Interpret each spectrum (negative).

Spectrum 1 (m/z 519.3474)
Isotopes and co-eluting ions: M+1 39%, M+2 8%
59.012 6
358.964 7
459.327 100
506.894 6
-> Ion formula probably C34H47O4-. Elutes at 183 s. Energy setting: 32.5.

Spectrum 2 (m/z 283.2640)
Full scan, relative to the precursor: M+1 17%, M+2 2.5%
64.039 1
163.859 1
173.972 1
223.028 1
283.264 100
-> Ion formula probably C18H35O2-. Possibly formed in the source. Elutes at 184 s. Energy setting: 32.5.

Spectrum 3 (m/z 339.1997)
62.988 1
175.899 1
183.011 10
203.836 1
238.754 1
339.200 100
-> Ion formula probably C19H31O3S-. The spectrum may be mixed. Elutes at 184 s. Energy setting: 32.5.
Peak assignments: 339.200: C19H31O3S- (precursor); 183.011: C8H7O3S- (C11H24 lost)

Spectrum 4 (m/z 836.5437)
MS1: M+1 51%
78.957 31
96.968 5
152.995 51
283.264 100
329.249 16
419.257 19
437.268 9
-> A weak lead: PS 40:5, C46H80NO10P, [M-H]-. Elutes at 185 s. Energy setting: 32.5.
Peak assignments: 437.268: C28H37O4-; 419.257: C21H40O6P-; 283.264: C18H35O2-; 152.995: C3H6O5P-

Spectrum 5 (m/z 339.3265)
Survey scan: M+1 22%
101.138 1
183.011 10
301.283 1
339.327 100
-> Ion formula probably C22H43O2-. Possibly formed in the source. Elutes at 185 s. Energy setting: 32.5.

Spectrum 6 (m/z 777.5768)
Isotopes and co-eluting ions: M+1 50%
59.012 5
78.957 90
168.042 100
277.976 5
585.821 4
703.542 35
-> Ion formula probably C41H82N2O9P-. Another ion of the same compound would help confirm this. Elutes at 185 s. Energy setting: 32.5.

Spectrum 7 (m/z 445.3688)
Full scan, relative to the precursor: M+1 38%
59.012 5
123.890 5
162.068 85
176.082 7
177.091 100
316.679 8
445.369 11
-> Likely Tocopherylquinone, CC1=C(C)C(=O)C(CCC(C)(O)CCCC(C)CCCC(C)CCCC(C)C)=C(C)C1=O or a close isomer (C29H50O3, [M-H]-). Likely class: Prenol lipids. Elutes at 186 s. Energy setting: 32.5.
Possible structures for C29H50O3 [M-H]- (probability): Tocopherylquinone, CC1=C(C)C(=O)C(CCC(C)(O)CCCC(C)CCCC(C)CCCC(C)C)=C(C)C1=O: 0.70; none of these: 0.30
Peak assignments: 445.369: C29H49O3- (precursor); 177.091: C11H13O2-; 162.068: C10H10O2-•

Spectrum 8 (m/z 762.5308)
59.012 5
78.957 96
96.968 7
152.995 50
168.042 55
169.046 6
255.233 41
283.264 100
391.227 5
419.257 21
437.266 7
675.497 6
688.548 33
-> A weak lead: PS 34:0, C40H78NO10P, [M-H]-. A better scan would help confirm this. The spectrum may be mixed. Elutes at 186 s. Energy setting: 32.5.
Peak assignments: 437.266: C21H42O7P-; 419.257: C21H40O6P-; 391.227: C26H31O3-; 283.264: C18H35O2-; 255.233: C16H31O2-; 168.042: C4H11NO4P-; 152.995: C3H6O5P-

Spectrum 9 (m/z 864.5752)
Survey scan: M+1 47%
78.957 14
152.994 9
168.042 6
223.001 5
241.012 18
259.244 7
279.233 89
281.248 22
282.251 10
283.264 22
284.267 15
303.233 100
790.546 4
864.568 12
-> Ion C48H83NO10P-, likely [M+CH3COO]- of C46H80NO8P; structure open. Elutes at 187 s. Energy setting: 32.5.
Peak assignments: 864.568: C48H83NO10P- (precursor); 303.233: C20H31O2-; 283.264: C18H35O2-; 281.248: C18H33O2-; 279.233: C18H31O2-; 241.012: C6H10O8P-; 223.001: C6H8O7P-; 168.042: C4H11NO4P-

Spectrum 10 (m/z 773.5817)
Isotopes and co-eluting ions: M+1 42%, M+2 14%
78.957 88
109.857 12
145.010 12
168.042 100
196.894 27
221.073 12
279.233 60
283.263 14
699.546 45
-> Ion formula probably C42H82N2O8P-. Elutes at 187 s. Energy setting: 32.5.
Peak assignments: 283.263: C18H35O2-; 279.233: C18H31O2-; 168.042: C4H11NO4P-

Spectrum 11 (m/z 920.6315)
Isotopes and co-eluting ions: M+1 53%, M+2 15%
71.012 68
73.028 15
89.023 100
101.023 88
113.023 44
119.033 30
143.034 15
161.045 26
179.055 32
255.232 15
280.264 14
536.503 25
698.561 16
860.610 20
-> Ion C48H90NO15-, likely [M+CH3COO]- of C46H87NO13; structure open. Some main peaks are unassigned, so the spectrum may be mixed. Elutes at 189 s. Energy setting: 32.5.

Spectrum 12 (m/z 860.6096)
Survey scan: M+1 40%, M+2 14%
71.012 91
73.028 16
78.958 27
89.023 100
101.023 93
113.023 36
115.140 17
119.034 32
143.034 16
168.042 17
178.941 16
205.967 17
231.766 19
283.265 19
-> Ion formula probably C46H86NO13-. Some main peaks are unassigned, so the spectrum may be mixed. Elutes at 189 s. Energy setting: 32.5.

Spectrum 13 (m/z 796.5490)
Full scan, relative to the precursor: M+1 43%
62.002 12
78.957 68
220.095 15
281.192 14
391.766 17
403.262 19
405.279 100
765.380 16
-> A weak lead: PS O-38:4, C44H80NO9P, [M-H]-. Elutes at 190 s. Energy setting: 32.5.
Peak assignments: 405.279: C28H37O2-

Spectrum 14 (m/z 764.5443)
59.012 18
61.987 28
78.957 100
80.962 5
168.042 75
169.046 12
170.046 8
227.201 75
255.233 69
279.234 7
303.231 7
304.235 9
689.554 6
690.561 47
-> Ion formula C40H79NO10P-; adduct and structure open. Likely class: Glycerophospholipids. The spectrum may be mixed. Elutes at 190 s. Energy setting: 32.5.
Peak assignments: 255.233: C16H31O2-; 227.201: C14H27O2-; 168.042: C4H11NO4P-

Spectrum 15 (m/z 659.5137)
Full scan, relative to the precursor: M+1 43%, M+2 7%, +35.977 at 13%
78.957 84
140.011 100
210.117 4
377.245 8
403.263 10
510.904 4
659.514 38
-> Likely the lipid PE-Cer 34:1;O2 (C36H73N2O6P, [M-H]-). Elutes at 190 s. Energy setting: 32.5.
Peak assignments: 659.514: C36H72N2O6P- (precursor); 377.245: C19H38O5P-; 140.011: C2H7NO4P-

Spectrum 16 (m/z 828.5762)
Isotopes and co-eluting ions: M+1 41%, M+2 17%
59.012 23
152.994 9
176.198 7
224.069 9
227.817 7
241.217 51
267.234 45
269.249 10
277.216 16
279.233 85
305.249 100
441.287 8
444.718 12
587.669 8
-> Ion formula C45H83NO10P-; adduct and structure open. Elutes at 190 s. Energy setting: 32.5.

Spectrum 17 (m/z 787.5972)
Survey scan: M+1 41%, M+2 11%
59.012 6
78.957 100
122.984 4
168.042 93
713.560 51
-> Ion formula C43H84N2O8P-; adduct and structure open. Likely class: Sphingolipids. Elutes at 190 s. Energy setting: 32.5.
Peak assignments: 713.560: C40H78N2O6P- (C3H6O2 lost); 168.042: C4H11NO4P-; 122.984: C2H4O4P-

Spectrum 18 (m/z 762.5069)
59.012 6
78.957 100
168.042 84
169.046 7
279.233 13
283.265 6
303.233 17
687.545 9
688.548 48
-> Ion formula probably C43H73NO8P-. Some main peaks are unassigned, so the spectrum may be mixed. The spectrum may be mixed. Elutes at 190 s. Energy setting: 32.5.

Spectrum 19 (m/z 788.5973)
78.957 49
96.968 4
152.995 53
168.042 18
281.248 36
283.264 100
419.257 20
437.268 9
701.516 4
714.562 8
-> Likely the lipid SM 36:2;O2 (C41H81N2O6P, [M+CH3COO]-). What was isolated is the M+1 isotope of that ion. The spectrum may be mixed. Elutes at 190 s. Energy setting: 32.5.

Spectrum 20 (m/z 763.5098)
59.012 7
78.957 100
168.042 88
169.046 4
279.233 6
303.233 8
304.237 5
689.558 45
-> Ion formula C43H73NO8P-; adduct and structure open. What was isolated is the M+1 isotope of that ion. The spectrum may be mixed. Elutes at 190 s. Energy setting: 32.5.

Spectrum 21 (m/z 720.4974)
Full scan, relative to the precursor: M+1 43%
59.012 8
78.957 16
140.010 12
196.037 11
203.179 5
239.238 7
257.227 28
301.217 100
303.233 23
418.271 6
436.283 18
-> A weak lead: PE O-36:6, C41H72NO7P, [M-H]-. Elutes at 193 s. Energy setting: 32.5.
Peak assignments: 436.283: C21H43NO6P-; 418.271: C21H41NO5P-; 303.233: C20H31O2-; 301.217: C20H29O2-; 257.227: C19H29-; 239.238: C16H31O-; 203.179: C15H23-; 196.037: C5H11NO5P-; 140.010: C6H4O4-•

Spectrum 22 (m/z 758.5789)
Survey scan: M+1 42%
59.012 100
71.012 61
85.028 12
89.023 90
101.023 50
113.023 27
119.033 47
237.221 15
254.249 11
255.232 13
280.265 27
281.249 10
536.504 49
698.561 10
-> Ion formula C42H80NO10-; adduct and structure open. Some main peaks are unassigned, so the spectrum may be mixed. Elutes at 193 s. Energy setting: 32.5.

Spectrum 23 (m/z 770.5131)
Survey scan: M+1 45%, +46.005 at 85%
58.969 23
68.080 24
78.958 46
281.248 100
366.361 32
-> Ion C45H73NO7P-, likely [M-H]- of C45H74NO7P; structure open. Likely class: Glycerophospholipids. A better scan would help confirm this. Elutes at 193 s. Energy setting: 32.5.
Peak assignments: 281.248: C18H33O2-

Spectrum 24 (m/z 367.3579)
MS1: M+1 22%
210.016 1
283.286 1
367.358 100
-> Ion formula probably C24H47O2-. Possibly formed in the source. Elutes at 194 s. Energy setting: 32.5.

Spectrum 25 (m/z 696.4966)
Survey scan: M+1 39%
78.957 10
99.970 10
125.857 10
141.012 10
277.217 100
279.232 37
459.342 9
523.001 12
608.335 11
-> Ion C39H71NO7P-, likely [M-H]- of C39H72NO7P; structure open. Likely class: Glycerophospholipids. Elutes at 194 s. Energy setting: 32.5.
Peak assignments: 279.232: C18H31O2-; 277.217: C18H29O2-

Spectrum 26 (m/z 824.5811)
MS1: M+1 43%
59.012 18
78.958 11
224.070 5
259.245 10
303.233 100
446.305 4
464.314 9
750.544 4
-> A weak lead: PC O-36:5, C44H80NO7P, [M+CH3COO]-. Elutes at 195 s. Energy setting: 32.5.
Peak assignments: 750.544: C43H77NO7P- (C3H6O2 lost); 464.314: C23H47NO6P-; 446.305: C30H40NO2-; 303.233: C20H31O2-; 224.070: C7H15NO5P-

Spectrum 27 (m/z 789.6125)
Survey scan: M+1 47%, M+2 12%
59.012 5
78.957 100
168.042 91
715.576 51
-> Ion formula C43H86N2O8P-; adduct and structure open. Likely class: Sphingolipids. Elutes at 195 s. Energy setting: 32.5.
Peak assignments: 715.576: C40H80N2O6P- (C3H6O2 lost); 168.042: C4H11NO4P-

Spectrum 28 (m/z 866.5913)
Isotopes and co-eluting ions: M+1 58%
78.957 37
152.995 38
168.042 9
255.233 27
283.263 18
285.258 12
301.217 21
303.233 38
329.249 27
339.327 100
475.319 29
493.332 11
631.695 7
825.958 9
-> Ion formula C48H85NO10P-; adduct and structure open. Likely class: Glycerophospholipids. Elutes at 196 s. Energy setting: 32.5.
Peak assignments: 493.332: C28H48NO4P-•; 303.233: C20H31O2-; 301.217: C20H29O2-; 285.258: C21H33-; 283.263: C18H35O2-; 255.233: C16H31O2-; 152.995: C3H6O5P-

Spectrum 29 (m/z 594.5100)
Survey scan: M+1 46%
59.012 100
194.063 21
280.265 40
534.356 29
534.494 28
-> Ion formula probably C36H68NO5-. Some main peaks are unassigned, so the spectrum may be mixed. Elutes at 196 s. Energy setting: 32.5.

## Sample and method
Organism or sample type: Homo sapiens
MS platform: Thermo Q Exactive Orbitrap
Preparation in this study: 10 uL whole blood extracted with 90 uL cold methanol, vortexed, centrifuged. Reversed-phase C18 (Kinetex), Q Exactive Orbitrap, positive and negative modes, full MS 125-1500 m/z, top 10 data-dependent MS2.
Method: reversed-phase C18, negative mode
Clinical group: healthy control
Material: whole blood
Extract: methanol
Sample metadata: sample source: Whole blood
Project: Untargeted lipidomics characterization of blood samples from patients with maple syrup urine disease (MSUD) in comparison to healthy controls
